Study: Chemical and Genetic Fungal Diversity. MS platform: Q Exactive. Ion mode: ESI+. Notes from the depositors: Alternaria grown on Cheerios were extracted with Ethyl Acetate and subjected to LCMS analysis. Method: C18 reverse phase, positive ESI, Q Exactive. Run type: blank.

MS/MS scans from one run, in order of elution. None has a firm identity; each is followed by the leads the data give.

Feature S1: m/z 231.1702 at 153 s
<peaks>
(57.0702 68.5) = C4H9+
(69.0699 16.3) = C5H9+
(74.1021 8.3)
(81.0697 11.0) = C6H9+
(85.0283 14.8) = C4H5O2+
(85.0644 19.5) = C5H9O+
(95.0855 34.0) = C7H11+
(102.0550 100.0) = C4H8NO2+
(102.0913 40.4) = C5H12NO+
(107.0858 13.3) = C8H11+
(119.0857 10.9) = C9H11+
(161.0956 15.3)
(163.0281 18.1)
(164.9836 71.5)
(167.9510 12.4)
(167.9766 9.7)
(175.0754 44.8)
(176.0227 9.7)
(181.0375 10.4)
(185.1313 14.3)
(186.1128 20.6) = C9H16NO3+ (loss of C2H7N)
(188.9945 14.2)
(190.9655 10.6)
(191.0346 18.0)
(191.0692 19.9)
(203.0689 63.4)
(213.1281 17.1)
(231.1739 21.9)
</peaks>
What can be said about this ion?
Likely formula C11H22N2O3 ([M+H]+, ion C11H23N2O3+). This scan alone may not settle the call.

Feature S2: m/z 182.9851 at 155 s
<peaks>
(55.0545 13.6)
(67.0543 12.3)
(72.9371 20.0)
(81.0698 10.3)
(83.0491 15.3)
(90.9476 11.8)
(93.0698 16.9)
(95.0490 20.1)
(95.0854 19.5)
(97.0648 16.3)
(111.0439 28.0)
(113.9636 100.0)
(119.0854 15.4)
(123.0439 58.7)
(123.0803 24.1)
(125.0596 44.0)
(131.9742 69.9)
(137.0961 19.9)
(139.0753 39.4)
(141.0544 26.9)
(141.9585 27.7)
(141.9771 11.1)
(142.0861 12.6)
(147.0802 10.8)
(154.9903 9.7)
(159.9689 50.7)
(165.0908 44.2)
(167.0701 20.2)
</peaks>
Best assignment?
Likely iron adduct ion: FeC5H7N2O2+. This scan alone may not settle the call.

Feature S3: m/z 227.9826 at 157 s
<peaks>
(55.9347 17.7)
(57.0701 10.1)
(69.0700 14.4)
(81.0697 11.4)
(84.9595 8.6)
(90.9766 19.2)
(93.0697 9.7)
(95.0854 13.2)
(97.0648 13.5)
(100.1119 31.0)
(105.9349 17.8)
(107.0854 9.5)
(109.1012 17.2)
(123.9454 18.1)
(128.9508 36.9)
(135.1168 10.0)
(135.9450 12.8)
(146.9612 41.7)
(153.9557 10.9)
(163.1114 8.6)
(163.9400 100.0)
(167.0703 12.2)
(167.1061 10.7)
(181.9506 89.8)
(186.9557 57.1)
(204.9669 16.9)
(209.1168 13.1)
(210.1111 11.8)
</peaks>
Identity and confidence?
Likely iron adduct ion: FeC6H8N2O4+.

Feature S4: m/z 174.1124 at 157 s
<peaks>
(55.0545 5.5) = C4H7+
(56.9650 7.8)
(57.0701 22.2) = C4H9+
(58.0654 9.1) = C3H8N+
(59.0493 5.9) = C3H7O+
(67.0543 63.7) = C5H7+
(68.0576 7.4)
(71.0491 5.7) = C4H7O+
(81.0698 11.2) = C6H9+ (loss of C2H7NO3)
(83.0855 14.4) = C6H11+ (loss of C2H5NO3)
(85.0647 9.8) = C5H9O+ (loss of C3H7NO2)
(86.0963 13.5) = C5H12N+ (loss of C3H4O3)
(91.0541 7.0) = C7H7+ (loss of CH9NO3)
(93.0697 8.0) = C7H9+ (loss of CH7NO3)
(95.0856 10.1) = C7H11+ (loss of CH5NO3)
(109.0649 6.0) = C7H9O+ (loss of CH7NO2)
(109.1011 100.0)
(110.1045 21.5)
(111.0804 7.7) = C7H11O+ (loss of CH5NO2)
(113.0595 7.5) = C6H9O2+ (loss of C2H7NO)
(119.0853 10.4)
(128.1068 8.4) = C7H14NO+ (loss of CH2O2)
(132.1016 5.6) = C6H14NO2+ (loss of C2H2O)
(139.0752 8.0) = C8H11O2+ (loss of H2O + NH3)
(150.0140 8.1)
(151.0178 6.2)
(156.1385 9.9)
(158.0121 8.6)
</peaks>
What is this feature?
The ion is C8H16NO3+.

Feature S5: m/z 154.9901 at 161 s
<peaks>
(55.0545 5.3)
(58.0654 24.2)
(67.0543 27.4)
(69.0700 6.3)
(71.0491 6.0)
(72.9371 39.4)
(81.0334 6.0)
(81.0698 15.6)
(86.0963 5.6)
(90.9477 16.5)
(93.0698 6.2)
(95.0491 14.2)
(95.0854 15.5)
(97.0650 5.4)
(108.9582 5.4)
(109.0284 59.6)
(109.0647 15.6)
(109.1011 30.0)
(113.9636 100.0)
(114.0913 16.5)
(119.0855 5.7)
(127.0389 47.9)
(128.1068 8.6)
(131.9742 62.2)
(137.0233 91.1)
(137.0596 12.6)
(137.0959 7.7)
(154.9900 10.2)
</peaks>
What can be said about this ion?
Likely iron adduct ion: FeC4H7N2O+.

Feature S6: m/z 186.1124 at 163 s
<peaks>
(57.0701 100.0) = C4H9+
(67.0543 3.3)
(81.0698 12.3) = C6H9+
(85.0284 50.0) = C4H5O2+
(85.0647 10.5) = C5H9O+
(93.0698 3.0)
(102.0549 87.4) = C4H8NO2+ (loss of C5H8O)
(102.0913 95.2) = C5H12NO+ (loss of C4H4O2)
(103.0946 3.0)
(121.1011 10.2)
(123.0804 3.3)
(123.1167 4.9)
(167.1066 6.1)
</peaks>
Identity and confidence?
Likely formula C9H15NO3 ([M+H]+, ion C9H16NO3+).
Chance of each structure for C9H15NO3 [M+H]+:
- CC(=O)CC(=O)NC(=O)CC(C)C (in silico) (0.07)
- 2-methyl-N-(3-oxobutanoyl)butanamide, CCC(C)C(=O)NC(=O)CC(C)=O (0.06)
- N-(3-oxobutanoyl)pentanamide, CCCCC(=O)NC(=O)CC(C)=O (0.04)
- something else (0.83)

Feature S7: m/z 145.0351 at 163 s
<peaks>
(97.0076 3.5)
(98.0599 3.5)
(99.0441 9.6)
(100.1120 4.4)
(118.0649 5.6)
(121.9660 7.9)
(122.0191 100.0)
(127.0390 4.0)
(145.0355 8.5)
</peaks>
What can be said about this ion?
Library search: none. No confident formula. Small ions: 99.0441 C5H7O2+.

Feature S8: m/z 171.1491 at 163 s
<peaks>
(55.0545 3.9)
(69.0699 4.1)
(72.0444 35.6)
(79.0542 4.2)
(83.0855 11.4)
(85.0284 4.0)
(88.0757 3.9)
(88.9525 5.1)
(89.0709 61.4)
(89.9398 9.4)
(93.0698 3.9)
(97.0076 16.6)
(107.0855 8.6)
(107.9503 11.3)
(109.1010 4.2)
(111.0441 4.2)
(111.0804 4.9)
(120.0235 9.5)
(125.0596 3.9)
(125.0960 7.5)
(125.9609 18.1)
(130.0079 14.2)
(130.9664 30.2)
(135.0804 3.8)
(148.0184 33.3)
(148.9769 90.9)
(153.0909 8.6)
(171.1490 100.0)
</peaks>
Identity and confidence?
Ion formula probably C9H19N2O+.

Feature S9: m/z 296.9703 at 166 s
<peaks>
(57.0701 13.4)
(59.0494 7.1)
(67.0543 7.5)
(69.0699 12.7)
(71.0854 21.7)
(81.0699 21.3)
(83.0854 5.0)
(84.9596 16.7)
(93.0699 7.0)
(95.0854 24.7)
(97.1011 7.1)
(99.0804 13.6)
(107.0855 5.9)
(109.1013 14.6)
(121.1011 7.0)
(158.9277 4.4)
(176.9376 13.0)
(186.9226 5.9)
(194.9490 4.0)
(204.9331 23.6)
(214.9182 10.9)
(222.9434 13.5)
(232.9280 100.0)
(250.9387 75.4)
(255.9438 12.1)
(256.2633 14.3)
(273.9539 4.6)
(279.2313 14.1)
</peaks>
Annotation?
Likely inorganic or metal-containing ion. This scan alone may not settle the call.

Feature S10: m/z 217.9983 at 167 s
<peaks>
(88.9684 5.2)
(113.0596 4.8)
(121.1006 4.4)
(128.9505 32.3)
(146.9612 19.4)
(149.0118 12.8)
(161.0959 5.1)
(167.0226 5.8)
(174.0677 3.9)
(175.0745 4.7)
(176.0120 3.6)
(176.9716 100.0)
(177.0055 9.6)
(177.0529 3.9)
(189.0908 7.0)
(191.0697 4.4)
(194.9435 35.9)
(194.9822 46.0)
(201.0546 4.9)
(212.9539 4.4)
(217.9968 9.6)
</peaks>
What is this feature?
Likely inorganic or metal-containing ion.

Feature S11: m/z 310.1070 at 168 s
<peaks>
(210.0548 2.7) = C13H8NO2+
(226.9507 1.8)
(230.9826 1.8)
(238.0860 49.4) = C15H12NO2+ (loss of C3H4O2)
(239.0896 4.6)
(265.1072 2.5)
(282.0758 37.8) = C16H12NO4+ (loss of C2H4)
(283.0794 3.6)
(286.0860 2.5)
(310.1065 100.0) = C18H16NO4+ (precursor)
</peaks>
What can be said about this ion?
Ion formula probably C18H16NO4+.

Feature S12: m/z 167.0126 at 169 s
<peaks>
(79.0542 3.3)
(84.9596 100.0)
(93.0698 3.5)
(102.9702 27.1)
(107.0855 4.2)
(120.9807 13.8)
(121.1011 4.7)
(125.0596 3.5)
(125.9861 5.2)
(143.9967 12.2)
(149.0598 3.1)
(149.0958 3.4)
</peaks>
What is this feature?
Likely inorganic or metal-containing ion.

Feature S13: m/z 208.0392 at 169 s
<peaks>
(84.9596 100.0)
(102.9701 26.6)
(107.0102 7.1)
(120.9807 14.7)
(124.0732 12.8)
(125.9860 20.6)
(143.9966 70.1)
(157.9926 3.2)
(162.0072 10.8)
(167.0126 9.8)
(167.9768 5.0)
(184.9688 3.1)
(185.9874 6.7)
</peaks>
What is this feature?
Likely calcium adduct ion: CaC7H10N3O2+.

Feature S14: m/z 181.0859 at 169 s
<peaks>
(55.0545 12.8) = C4H7+
(67.0543 12.1) = C5H7+
(72.9370 17.3)
(81.0698 11.2) = C6H9+
(83.0490 20.3) = C5H7O+ (loss of C5H6O2)
(93.0698 18.5) = C7H9+ (loss of C3H4O3)
(95.0490 22.4) = C6H7O+ (loss of C4H6O2)
(95.0854 18.0) = C7H11+ (loss of C3H2O3)
(97.0647 21.6) = C6H9O+ (loss of C4H4O2)
(100.0756 10.8)
(111.0439 31.2) = C6H7O2+ (loss of C4H6O)
(113.9635 100.0)
(119.0855 15.6) = C9H11+ (loss of CH2O3)
(121.0647 10.2) = C8H9O+ (loss of C2H4O2)
(123.0439 57.0) = C7H7O2+ (loss of C3H6O)
(123.0803 21.9) = C8H11O+ (loss of C2H2O2)
(125.0596 82.1) = C7H9O2+ (loss of C3H4O)
(131.9741 56.2)
(137.0960 18.5) = C9H13O+ (loss of CO2)
(139.0752 86.2) = C8H11O2+ (loss of C2H2O)
(141.0545 25.8) = C7H9O3+ (loss of C3H4)
(141.9586 24.9)
(142.0860 17.7)
(157.0856 10.4)
(159.9689 35.8)
(165.0908 42.6)
(166.0855 20.8)
(167.0700 50.6) = C9H11O3+ (loss of CH2)
</peaks>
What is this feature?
The ion is C10H13O3+.

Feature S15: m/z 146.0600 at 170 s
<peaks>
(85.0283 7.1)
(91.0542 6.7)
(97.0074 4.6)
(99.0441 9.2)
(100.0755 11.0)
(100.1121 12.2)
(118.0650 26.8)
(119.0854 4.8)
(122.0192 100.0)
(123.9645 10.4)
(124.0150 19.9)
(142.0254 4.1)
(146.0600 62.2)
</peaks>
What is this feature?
Ion formula probably C9H8NO+. Some main peaks are unassigned, so the spectrum may be mixed.
